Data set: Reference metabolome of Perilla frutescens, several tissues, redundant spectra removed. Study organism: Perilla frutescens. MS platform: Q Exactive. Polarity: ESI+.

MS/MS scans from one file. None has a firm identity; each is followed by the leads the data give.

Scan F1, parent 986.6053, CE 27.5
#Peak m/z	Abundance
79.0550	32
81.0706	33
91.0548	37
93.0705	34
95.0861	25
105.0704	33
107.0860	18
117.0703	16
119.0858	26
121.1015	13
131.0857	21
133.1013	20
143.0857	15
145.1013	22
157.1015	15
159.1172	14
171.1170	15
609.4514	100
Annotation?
Fragments with one fitting formula: 171.1170 C13H15+, 159.1172 C12H15+, 157.1015 C12H13+, 145.1013 C11H13+, 143.0857 C11H11+, 133.1013 C10H13+, 131.0857 C10H11+, 121.1015 C9H13+, 119.0858 C9H11+, 117.0703 C9H9+, 107.0860 C8H11+, 105.0704 C8H9+, 95.0861 C7H11+, 93.0705 C7H9+, 91.0548 C7H7+.

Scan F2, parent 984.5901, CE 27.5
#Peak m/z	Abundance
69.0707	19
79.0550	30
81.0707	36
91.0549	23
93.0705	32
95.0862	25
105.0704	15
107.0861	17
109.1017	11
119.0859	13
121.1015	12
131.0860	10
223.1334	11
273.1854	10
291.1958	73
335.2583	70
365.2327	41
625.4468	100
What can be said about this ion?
Fragments with one fitting formula: 131.0860 C10H11+, 121.1015 C9H13+, 119.0859 C9H11+, 109.1017 C8H13+, 107.0861 C8H11+, 105.0704 C8H9+, 95.0862 C7H11+, 93.0705 C7H9+, 91.0549 C7H7+.

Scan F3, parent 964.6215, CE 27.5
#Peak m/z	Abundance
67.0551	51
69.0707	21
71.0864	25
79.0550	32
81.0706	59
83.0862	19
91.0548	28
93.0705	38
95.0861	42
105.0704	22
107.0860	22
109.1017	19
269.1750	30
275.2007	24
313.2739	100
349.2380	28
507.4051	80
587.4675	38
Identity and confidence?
Fragments with one fitting formula: 109.1017 C8H13+, 107.0860 C8H11+, 105.0704 C8H9+, 95.0861 C7H11+, 93.0705 C7H9+, 91.0548 C7H7+, 83.0862 C6H11+.

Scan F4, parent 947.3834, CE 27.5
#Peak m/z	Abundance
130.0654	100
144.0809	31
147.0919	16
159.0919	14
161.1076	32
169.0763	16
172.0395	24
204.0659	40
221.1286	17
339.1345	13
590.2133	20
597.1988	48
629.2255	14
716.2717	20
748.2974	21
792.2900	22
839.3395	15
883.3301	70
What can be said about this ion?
Fragments with one fitting formula: 161.1076 C10H13N2+, 159.0919 C10H11N2+, 147.0919 C9H11N2+, 144.0809 C10H10N+, 130.0654 C9H8N+.

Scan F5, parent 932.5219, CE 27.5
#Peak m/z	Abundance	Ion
67.0551	61	C5H7+
69.0708	23	C5H9+
79.0550	77	C6H7+
81.0706	66	C6H9+
91.0548	60	C7H7+
93.0704	75	C7H9+
95.0861	33	C7H11+
105.0703	51	C8H9+
107.0860	35	C8H11+
119.0858	28	C9H11+
133.1014	23	C10H13+
147.1170	34	C11H15+
171.1167	23	C13H15+
275.2008	28	C18H27O2+
281.1750	67	C16H25O4+
461.2904	23	C27H41O6+
475.3061	100	C28H43O6+
555.3685	70	C34H51O6+
Identity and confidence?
C46H78NO18+; most likely C46H74O18 as [M+NH4]+. No structure assigned.

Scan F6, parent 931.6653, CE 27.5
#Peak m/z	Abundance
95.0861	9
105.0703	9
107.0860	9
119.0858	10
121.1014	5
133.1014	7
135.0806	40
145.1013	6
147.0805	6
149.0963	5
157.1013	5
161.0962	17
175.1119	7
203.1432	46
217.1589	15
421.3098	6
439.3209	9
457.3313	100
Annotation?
Fragments with one fitting formula: 161.0962 C11H13O+, 157.1013 C12H13+, 149.0963 C10H13O+, 147.0805 C10H11O+, 145.1013 C11H13+, 135.0806 C9H11O+, 133.1014 C10H13+, 119.0858 C9H11+, 107.0860 C8H11+, 105.0703 C8H9+, 95.0861 C7H11+.

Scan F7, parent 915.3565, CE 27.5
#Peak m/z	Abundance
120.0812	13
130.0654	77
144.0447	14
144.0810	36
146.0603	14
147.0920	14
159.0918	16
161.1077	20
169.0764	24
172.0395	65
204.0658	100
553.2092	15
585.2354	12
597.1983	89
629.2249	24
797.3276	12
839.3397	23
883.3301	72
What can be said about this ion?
Neutral losses: CH4O to 883.3301. Fragments with one fitting formula: 161.1077 C10H13N2+, 159.0918 C10H11N2+, 147.0920 C9H11N2+, 144.0810 C10H10N+, 130.0654 C9H8N+, 120.0812 C8H10N+.

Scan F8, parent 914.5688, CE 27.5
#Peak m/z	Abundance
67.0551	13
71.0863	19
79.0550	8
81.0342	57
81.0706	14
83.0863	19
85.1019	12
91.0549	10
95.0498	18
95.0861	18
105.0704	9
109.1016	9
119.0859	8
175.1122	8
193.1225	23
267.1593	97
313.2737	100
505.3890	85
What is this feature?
Fragments with one fitting formula: 119.0859 C9H11+, 109.1016 C8H13+, 105.0704 C8H9+, 95.0861 C7H11+, 95.0498 C6H7O+, 91.0549 C7H7+, 85.1019 C6H13+.
